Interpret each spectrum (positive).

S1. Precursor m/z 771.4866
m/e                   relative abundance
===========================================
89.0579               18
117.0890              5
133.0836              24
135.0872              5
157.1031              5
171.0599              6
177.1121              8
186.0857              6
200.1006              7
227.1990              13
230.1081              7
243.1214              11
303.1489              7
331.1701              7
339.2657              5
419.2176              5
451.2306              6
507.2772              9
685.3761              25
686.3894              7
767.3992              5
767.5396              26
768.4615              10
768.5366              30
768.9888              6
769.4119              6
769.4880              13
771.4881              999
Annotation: Tentative composition C39H72NaO13+. Retention 6.3 min.

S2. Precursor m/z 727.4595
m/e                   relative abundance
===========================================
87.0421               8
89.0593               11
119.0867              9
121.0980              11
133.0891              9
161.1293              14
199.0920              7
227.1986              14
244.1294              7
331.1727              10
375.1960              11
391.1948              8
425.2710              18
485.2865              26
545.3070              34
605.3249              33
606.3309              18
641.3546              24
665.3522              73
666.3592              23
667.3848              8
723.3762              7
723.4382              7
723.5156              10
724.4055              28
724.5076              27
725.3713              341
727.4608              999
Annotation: Ion formula C37H68NaO12+; adduct and structure open. This ion alone may not settle the call. Retention 6.3 min.

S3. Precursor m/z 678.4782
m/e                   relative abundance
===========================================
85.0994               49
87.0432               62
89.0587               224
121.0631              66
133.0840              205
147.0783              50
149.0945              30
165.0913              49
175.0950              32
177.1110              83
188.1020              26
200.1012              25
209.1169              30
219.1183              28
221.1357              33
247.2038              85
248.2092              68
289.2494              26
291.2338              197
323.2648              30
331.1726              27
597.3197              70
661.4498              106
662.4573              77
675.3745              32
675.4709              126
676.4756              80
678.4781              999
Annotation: Tentative composition C35H68NO11+. A better scan would help confirm this. Retention 6.4 min.

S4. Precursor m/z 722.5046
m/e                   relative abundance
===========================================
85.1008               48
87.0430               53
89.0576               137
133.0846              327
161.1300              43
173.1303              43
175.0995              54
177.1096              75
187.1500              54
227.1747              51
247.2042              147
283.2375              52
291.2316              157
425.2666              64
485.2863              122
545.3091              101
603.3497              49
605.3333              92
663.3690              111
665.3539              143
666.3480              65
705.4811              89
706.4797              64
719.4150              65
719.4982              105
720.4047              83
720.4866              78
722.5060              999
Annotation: Tentatively CCCCCCCCCc1ccc(OCCOCCOCCOCCOCCOCCOCCOCCOCCOCCOCCO)cc1 (C37H68O12, [M+NH4]+). Retention 6.4 min.

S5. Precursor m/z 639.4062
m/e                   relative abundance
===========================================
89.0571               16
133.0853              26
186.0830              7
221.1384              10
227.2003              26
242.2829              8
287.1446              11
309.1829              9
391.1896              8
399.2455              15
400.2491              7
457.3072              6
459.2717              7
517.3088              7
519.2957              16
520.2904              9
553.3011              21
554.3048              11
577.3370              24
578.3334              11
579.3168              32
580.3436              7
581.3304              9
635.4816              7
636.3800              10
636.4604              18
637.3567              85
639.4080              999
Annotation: Tentative composition C33H60NaO10+. A better scan would help confirm this. Retention 6.4 min.

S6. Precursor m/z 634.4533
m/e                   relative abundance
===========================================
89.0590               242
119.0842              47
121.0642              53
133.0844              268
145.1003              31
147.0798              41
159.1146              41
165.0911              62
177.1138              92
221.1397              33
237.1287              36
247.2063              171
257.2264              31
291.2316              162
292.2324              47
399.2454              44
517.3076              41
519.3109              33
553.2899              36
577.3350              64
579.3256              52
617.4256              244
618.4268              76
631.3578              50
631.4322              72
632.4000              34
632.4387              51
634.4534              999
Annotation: Ion formula C33H64NO10+; adduct and structure open. Confidence 0.92. Retention 6.4 min.
Fragment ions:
- 634.4534 precursor
- 617.4256 C33H61O10+ loss of NH3
- 291.2316 C19H31O2+
- 257.2264 C19H29+
- 247.2063 C17H27O+
- 221.1397 C13H19NO2+•
- 165.0911 C10H13O2+
- 147.0798 C10H11O+
- 145.1003 C11H13+
- 121.0642 C8H9O+
- 89.0590 C4H9O2+

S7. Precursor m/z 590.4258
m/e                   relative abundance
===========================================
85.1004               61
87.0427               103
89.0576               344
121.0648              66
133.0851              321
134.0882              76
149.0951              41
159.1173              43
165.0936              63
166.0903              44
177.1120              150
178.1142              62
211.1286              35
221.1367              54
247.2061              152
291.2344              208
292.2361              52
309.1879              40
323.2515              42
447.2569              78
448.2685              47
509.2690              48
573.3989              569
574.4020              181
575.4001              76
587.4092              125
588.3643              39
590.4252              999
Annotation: Tentatively CCCCCCCCCc1ccc(OCCOCCOCCOCCOCCOCCOCCOCCO)cc1 or a related isomer (C31H56O9, [M+NH4]+). Confidence 0.50. Retention 6.4 min.
Candidates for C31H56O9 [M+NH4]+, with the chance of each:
- CCCCCCC(C)(C)c1ccc(OCCOCCOCCOCCOCCOCCOCCOCCO)cc1, p=19%
- CCCCCCCCCc1ccc(OCCOCCOCCOCCOCCOCCOCCOCCO)cc1, p=18%
- something else, p=63%
Fragment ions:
- 590.4252 precursor
- 573.3989 C31H57O9+ loss of NH3
- 447.2569 C22H39O9+
- 247.2061 C17H27O+
- 159.1173 C12H15+
- 149.0951 C10H13O+
- 121.0648 C8H9O+
- 85.1004 C6H13+

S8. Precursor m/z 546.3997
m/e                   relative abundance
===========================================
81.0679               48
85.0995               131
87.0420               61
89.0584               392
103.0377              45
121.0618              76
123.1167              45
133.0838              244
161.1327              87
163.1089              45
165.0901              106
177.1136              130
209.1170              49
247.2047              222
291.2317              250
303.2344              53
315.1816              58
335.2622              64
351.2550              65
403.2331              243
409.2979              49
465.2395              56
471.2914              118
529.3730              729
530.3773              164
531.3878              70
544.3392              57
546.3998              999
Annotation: Tentatively CCCCCCCCCc1ccc(OCCOCCOCCOCCOCCOCCOCCO)cc1 or a related isomer (C29H52O8, [M+NH4]+). Confidence 0.52. Retention 6.4 min.
Candidates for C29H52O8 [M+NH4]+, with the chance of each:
- CCCCCCC(C)(C)c1ccc(OCCOCCOCCOCCOCCOCCOCCO)cc1, p=21%
- CCCCCCCCCc1ccc(OCCOCCOCCOCCOCCOCCOCCO)cc1, p=12%
- something else, p=67%
Fragment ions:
- 546.3998 precursor
- 529.3730 C29H53O8+ loss of NH3
- 403.2331 C20H35O8+
- 315.1816 C16H27O6+
- 291.2317 C19H31O2+
- 247.2047 C17H27O+
- 209.1170 C12H17O3+
- 165.0901 C10H13O2+
- 161.1327 C12H17+
- 123.1167 C9H15+
- 103.0377 C4H7O3+

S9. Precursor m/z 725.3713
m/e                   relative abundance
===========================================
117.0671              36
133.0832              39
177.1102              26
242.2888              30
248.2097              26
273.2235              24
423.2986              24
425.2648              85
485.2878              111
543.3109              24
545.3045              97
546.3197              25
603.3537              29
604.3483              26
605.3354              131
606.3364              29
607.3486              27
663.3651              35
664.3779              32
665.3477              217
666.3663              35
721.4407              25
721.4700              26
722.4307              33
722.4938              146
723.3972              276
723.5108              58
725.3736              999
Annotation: Tentative composition C35H58NaO14+. A better scan would help confirm this. Retention 6.4 min.

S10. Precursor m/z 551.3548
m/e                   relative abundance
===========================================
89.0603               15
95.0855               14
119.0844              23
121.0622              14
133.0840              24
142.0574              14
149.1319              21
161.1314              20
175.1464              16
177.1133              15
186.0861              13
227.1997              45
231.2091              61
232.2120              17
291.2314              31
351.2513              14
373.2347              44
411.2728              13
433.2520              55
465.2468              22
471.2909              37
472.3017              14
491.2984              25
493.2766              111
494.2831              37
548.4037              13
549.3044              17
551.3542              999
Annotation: Tentative composition C29H52NaO8+. This ion alone may not settle the call. Confidence 0.83. Retention 6.4 min.
Fragment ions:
- 551.3542 precursor
- 494.2831 C25H43NaO8+•
- 493.2766 C25H42NaO8+ loss of C4H10
- 491.2984 C26H44NaO7+ loss of C3H8O
- 471.2909 C23H44NaO8+ loss of C6H8
- 465.2468 C23H38NaO8+ loss of C6H14
- 373.2347 C21H34NaO4+
- 291.2314 C19H31O2+
- 227.1997 C14H27O2+
- 161.1314 C12H17+
- 149.1319 C11H17+
- 121.0622 C6H10NaO+
- 119.0844 C9H11+
- 95.0855 C7H11+

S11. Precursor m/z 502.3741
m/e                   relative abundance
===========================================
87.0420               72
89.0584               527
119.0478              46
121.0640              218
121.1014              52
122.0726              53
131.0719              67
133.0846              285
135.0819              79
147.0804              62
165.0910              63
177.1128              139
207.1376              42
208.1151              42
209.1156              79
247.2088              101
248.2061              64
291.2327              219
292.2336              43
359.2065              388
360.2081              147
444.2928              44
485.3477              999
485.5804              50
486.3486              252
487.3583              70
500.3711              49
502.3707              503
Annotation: Likely formula C27H48O7 ([M+NH4]+, ion C27H52NO7+). Confidence 0.82. Retention 6.4 min.
Candidates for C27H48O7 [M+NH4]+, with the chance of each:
- CCCCCCC(C)(C)c1ccc(OCCOCCOCCOCCOCCOCCO)cc1, p=50%
- something else, p=50%
Fragment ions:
- 502.3707 precursor
- 485.3477 C27H49O7+ loss of NH3
- 444.2928 C23H42NO7+ loss of C4H10
- 359.2065 C18H31O7+
- 209.1156 C12H17O3+
- 207.1376 C13H19O2+
- 165.0910 C10H13O2+
- 147.0804 C10H11O+
- 121.1014 C9H13+
- 121.0640 C8H9O+

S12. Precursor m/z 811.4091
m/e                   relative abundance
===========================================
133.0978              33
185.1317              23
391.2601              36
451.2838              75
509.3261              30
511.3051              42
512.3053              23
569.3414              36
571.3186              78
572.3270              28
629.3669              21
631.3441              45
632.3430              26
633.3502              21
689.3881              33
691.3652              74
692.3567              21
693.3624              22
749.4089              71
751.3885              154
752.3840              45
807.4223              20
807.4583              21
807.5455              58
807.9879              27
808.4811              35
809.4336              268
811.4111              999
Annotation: Tentative composition C39H64NaO16+. A better scan would help confirm this. Confidence 0.78. Retention 6.4 min.
Fragment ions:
- 811.4111 precursor
- 749.4089 C38H62NaO13+ loss of CH2O3
- 633.3502 C31H53O13+
- 631.3441 C33H52NaO10+
- 572.3270 C31H49NaO8+•
- 569.3414 C32H50NaO7+
- 511.3051 C29H44NaO6+
- 451.2838 C27H40NaO4+
- 185.1317 C14H17+

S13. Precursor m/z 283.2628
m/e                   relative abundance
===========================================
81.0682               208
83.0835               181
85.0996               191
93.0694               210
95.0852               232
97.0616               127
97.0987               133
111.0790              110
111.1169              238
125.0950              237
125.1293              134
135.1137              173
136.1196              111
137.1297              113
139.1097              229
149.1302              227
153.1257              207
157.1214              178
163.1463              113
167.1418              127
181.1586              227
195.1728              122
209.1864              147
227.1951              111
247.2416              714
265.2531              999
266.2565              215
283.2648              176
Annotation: Likely formula C18H34O2 ([M+H]+, ion C18H35O2+). Confidence 0.79. Retention 6.4 min.
Fragment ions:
- 283.2648 precursor
- 265.2531 C18H33O+ loss of H2O
- 247.2416 C18H31+ loss of 2 H2O
- 195.1728 C13H23O+ loss of C5H12O
- 181.1586 C12H21O+
- 167.1418 C11H19O+
- 157.1214 C9H17O2+
- 125.0950 C8H13O+
- 111.1169 C8H15+
- 95.0852 C7H11+
- 93.0694 C7H9+

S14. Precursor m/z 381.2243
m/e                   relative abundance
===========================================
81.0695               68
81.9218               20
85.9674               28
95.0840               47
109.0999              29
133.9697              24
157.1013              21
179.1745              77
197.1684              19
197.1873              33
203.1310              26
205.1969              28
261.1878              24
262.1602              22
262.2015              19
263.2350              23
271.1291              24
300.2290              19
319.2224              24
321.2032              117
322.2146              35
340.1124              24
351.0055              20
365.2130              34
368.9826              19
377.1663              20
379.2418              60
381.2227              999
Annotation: Tentative composition C19H34NaO6+. Retention 6.5 min.

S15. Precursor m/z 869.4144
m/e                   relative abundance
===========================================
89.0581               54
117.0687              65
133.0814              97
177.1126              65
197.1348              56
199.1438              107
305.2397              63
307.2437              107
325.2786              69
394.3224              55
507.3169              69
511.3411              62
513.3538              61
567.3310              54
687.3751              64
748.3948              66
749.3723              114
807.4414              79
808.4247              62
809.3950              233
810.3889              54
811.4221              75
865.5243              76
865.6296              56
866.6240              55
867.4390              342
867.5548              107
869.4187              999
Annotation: Losses from the precursor: C2H4O2 to 809.3950. Formula: undetermined. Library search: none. Retention 6.5 min.

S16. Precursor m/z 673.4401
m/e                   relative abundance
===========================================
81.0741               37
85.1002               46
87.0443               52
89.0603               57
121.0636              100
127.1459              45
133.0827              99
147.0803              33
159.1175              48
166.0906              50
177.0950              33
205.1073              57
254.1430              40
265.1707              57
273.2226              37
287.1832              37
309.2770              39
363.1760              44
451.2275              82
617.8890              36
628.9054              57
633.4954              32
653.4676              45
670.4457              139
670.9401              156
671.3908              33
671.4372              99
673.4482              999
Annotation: By mass alone: 159.1175 C12H15+, 89.0603 C4H9O2+, 87.0443 C4H7O2+, 85.1002 C6H13+. Commonly read as 89.0603 (polyethylene glycol unit), though other structures fit. Formula: undetermined. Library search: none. Retention 6.5 min.

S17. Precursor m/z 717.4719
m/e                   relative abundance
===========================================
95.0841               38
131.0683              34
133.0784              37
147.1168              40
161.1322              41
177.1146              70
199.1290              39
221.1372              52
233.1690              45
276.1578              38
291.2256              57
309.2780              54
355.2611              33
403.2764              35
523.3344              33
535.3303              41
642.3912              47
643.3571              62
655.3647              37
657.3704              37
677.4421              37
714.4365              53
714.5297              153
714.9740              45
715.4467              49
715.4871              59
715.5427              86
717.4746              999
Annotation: By mass alone: 161.1322 C12H17+, 147.1168 C11H15+. Formula: undetermined. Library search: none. Retention 6.5 min.

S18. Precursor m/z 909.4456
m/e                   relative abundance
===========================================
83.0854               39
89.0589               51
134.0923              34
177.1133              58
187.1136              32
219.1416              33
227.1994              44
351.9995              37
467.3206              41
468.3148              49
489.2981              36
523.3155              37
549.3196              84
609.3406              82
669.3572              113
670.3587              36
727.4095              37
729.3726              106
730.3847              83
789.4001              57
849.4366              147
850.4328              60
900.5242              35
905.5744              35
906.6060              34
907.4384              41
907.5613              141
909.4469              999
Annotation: Tentative composition C44H70NaO18+. A better scan would help confirm this. Retention 6.5 min.

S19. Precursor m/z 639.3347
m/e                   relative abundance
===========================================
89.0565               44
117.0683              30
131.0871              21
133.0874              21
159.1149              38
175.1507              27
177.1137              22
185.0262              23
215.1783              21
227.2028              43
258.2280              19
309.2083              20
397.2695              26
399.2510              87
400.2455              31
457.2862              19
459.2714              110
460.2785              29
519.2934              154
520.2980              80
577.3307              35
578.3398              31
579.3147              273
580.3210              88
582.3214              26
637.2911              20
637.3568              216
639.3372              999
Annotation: Tentative composition C31H52NaO12+. A better scan would help confirm this. Confidence 0.79. Retention 6.5 min.
Fragment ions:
- 639.3372 precursor
- 578.3398 C30H51NaO9+•
- 577.3307 C30H50NaO9+ loss of CH2O3
- 520.2980 C27H45NaO8+•
- 460.2785 C25H41NaO6+•
- 459.2714 C25H40NaO6+
- 400.2455 C21H36O7+•
- 399.2510 C23H36NaO4+
- 397.2695 C24H38NaO3+
- 215.1783 C16H23+

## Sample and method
Source: Homo sapiens
Mass spectrometer: maXis
Study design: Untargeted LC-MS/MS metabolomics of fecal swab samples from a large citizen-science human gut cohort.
Sample: extract: 90% ethanol, resuspended in 50% methanol; material: feces; clinical group: healthy
Data set: AmericanGut3K dataset
MassIVE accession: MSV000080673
